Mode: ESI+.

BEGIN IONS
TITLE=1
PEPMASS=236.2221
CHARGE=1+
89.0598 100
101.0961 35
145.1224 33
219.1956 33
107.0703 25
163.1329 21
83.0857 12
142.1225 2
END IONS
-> [M+NH4]+ of C12H26O3, probably 1-[2-(2-butoxyethoxy)ethoxy]butane, CCCCOCCOCCOCCCC. Likely class: Organooxygen compounds. Confidence 0.80. RT 9.3 min.
Candidates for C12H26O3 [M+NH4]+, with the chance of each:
- 1-[2-(2-butoxyethoxy)ethoxy]butane, CCCCOCCOCCOCCCC, p=0.80
- something else, p=0.20
Peak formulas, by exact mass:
- 83.0857: C6H11+
- 101.0961: C6H13O+
- 107.0703: C4H11O3+
- 163.1329: C8H19O3+ (C4H11N lost)
- 219.1956: C12H27O3+ (NH3 lost)

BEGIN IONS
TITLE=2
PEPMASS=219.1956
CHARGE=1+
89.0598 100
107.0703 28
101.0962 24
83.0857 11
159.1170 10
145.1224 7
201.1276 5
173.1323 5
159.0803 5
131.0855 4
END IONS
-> Tentatively 1-[2-(2-butoxyethoxy)ethoxy]butane, CCCCOCCOCCOCCCC or a related isomer (C12H26O3, [M+H]+). Likely class: Organooxygen compounds. Confidence 0.51. RT 9.4 min.
Peak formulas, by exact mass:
- 83.0857: C6H11+
- 101.0962: C6H13O+
- 107.0703: C4H11O3+
- 145.1224: C8H17O2+ (C4H10O lost)

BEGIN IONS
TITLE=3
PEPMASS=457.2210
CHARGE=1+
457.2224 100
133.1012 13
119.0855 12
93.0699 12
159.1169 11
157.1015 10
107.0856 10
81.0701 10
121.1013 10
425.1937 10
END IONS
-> Ion formula probably C26H33O7+. Another ion of the same compound would help confirm this. Confidence 0.87. RT 9.7 min.
Peak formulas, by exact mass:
- 81.0701: C6H9+
- 93.0699: C7H9+
- 107.0856: C8H11+
- 119.0855: C9H11+
- 121.1013: C9H13+
- 133.1012: C10H13+
- 157.1015: C12H13+
- 159.1169: C12H15+
- 457.2224: C26H33O7+ (precursor)

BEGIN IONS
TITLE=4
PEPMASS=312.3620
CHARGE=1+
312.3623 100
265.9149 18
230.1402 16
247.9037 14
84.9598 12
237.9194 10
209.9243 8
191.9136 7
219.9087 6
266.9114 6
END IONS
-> Unknown. RT 13.1 min.

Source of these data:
Source given for the study: environmental samples
MS platform: Q Exactive
Extract: solid phase extraction (PPL), methanol
Method: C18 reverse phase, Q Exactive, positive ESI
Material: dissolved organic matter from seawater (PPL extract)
Title: Lab ETNP 2017 and 2018
Tags: DOM, marine metabolomes
